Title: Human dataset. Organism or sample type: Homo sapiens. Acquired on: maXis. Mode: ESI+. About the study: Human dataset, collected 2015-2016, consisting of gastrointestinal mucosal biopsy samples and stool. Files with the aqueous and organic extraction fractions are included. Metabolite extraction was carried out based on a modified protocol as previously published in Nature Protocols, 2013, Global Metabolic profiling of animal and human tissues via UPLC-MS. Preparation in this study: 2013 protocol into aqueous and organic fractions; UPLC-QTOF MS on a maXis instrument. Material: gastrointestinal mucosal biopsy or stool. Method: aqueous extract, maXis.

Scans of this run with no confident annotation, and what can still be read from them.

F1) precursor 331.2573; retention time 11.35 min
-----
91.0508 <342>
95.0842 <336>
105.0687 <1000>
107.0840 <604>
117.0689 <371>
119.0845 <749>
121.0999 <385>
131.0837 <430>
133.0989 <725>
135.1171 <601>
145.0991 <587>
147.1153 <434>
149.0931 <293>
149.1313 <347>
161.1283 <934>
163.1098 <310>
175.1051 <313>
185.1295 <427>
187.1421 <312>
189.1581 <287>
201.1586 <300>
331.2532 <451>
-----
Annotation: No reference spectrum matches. Tentative formulas, best first: C17H35N2O4+ (48% of fragment height).

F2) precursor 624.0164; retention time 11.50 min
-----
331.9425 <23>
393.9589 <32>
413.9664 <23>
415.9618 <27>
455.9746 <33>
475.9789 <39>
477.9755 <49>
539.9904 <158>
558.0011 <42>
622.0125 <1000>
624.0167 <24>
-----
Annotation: Reads as inorganic or metal-containing ion.

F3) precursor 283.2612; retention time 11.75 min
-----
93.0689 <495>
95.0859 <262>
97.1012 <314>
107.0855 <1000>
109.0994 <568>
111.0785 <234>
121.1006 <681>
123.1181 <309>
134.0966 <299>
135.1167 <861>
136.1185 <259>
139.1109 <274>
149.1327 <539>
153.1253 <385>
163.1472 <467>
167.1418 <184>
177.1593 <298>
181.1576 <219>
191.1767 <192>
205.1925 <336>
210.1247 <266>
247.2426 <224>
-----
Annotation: Ion formula probably C18H35O2+.

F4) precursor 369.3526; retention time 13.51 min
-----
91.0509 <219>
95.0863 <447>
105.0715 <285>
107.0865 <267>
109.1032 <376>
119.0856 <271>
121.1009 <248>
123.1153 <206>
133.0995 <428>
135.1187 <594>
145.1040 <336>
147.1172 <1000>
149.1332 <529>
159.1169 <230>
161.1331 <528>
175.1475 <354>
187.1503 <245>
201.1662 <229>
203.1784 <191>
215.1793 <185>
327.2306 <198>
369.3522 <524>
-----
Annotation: Tentatively 5beta-cholestane-3alpha,7alpha-diol, CC(C)CCCC(C)C1CCC2C3C(O)CC4CC(O)CCC4(C)C3CCC12C or a related isomer (C27H48O2, [M+H-2H2O]+). Likely class: Steroids and steroid derivatives.
Chance of each structure for C27H48O2 [M+H-2H2O]+: 5-beta-cholestan-3-beta,6-beta-diol, CC(C)CCCC(C)C1CCC2C3CC(O)C4CC(O)CCC4(C)C3CCC12C: 0.13; CC(C)CCCC(C)C1CCC2C3CCC4CC(O)CC(O)C4(C)C3CCC12C: 0.06; 5beta-cholestane-3alpha,7alpha-diol, CC(C)CCCC(C)C1CCC2C3C(O)CC4CC(O)CCC4(C)C3CCC12C: 0.05; 5alpha-Hydroxycholesterol, CC(C)CCCC(C)C1CCC2C3CCC4(O)CC(O)CCC4(C)C3CCC12C: 0.05; other: 0.71

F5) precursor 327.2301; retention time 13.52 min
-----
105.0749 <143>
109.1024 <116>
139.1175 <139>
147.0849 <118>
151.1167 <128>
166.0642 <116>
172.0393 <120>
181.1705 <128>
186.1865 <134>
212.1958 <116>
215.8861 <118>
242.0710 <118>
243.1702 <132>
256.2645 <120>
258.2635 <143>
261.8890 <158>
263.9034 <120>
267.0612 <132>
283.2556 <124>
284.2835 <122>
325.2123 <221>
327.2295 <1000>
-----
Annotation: Ion formula probably C22H31O2+. This scan alone may not settle the call. Some main peaks are unassigned, so the spectrum may be mixed.

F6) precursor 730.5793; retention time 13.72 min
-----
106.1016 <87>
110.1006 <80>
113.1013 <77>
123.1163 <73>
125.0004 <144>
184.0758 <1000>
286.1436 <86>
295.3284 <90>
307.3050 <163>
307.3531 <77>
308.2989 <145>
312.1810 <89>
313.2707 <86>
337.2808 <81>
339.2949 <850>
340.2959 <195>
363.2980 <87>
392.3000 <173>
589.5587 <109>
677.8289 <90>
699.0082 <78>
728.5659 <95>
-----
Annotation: Ion formula probably C41H81NO7P+. This scan alone may not settle the call.

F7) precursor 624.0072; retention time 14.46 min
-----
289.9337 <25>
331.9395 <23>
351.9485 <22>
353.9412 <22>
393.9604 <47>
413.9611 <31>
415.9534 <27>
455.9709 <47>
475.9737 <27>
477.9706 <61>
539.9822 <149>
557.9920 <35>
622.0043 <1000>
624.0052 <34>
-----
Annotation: Reads as inorganic or metal-containing ion.

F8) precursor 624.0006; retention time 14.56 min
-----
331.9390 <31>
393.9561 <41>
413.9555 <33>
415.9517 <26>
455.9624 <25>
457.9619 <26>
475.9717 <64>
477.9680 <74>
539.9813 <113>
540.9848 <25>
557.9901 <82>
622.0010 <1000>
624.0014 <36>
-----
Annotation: Reads as inorganic or metal-containing ion.

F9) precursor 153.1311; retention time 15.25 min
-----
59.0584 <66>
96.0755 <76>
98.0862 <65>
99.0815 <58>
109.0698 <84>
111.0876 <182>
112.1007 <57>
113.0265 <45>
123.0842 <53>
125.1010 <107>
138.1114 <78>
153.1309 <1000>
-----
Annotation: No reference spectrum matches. No formula scored well. Mass differences fit C2H4 to 125.1010.

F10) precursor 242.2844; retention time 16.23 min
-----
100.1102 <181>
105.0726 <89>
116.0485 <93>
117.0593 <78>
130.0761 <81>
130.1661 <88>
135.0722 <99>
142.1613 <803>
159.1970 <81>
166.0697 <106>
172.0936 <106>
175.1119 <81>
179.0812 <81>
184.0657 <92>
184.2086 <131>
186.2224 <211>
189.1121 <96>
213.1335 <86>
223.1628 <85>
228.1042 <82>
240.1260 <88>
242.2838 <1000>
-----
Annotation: Ion formula C16H36N+; adduct and structure open. Some main peaks are unassigned, so the spectrum may be mixed.

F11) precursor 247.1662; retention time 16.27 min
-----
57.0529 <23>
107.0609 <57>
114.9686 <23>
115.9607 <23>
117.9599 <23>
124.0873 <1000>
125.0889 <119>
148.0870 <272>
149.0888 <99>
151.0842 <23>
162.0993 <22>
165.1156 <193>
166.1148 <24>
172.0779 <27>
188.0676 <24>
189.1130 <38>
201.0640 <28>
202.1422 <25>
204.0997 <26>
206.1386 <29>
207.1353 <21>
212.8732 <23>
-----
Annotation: Ion formula probably C12H19N6+. Another ion of the same compound would help confirm this.

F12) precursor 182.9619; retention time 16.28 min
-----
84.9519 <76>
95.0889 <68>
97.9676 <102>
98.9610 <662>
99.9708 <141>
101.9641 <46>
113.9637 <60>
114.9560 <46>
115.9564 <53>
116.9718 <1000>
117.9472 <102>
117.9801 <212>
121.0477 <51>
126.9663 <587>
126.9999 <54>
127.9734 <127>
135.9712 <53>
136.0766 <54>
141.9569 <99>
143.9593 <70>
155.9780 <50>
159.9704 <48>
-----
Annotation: Reads as inorganic or metal-containing ion.

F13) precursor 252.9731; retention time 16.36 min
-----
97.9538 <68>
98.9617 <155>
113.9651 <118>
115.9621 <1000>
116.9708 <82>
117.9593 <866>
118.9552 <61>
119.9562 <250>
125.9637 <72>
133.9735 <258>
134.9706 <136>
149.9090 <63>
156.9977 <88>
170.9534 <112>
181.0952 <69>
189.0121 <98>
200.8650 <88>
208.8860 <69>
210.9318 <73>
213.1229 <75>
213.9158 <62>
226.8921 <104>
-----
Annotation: Reads as inorganic or metal-containing ion. This scan alone may not settle the call.

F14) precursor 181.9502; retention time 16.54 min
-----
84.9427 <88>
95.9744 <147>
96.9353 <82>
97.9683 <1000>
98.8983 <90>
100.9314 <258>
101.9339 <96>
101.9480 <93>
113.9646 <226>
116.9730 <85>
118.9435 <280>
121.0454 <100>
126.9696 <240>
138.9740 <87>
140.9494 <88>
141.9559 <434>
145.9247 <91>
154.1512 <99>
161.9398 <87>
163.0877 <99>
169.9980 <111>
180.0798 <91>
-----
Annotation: Reads as inorganic or metal-containing ion.

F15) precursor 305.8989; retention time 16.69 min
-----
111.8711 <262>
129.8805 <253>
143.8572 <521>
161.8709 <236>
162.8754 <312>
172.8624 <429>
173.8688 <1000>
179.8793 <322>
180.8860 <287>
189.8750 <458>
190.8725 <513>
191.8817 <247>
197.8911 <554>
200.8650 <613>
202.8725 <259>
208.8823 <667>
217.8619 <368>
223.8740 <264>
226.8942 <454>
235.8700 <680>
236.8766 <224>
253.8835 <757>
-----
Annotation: Reads as inorganic or metal-containing ion. This scan alone may not settle the call.
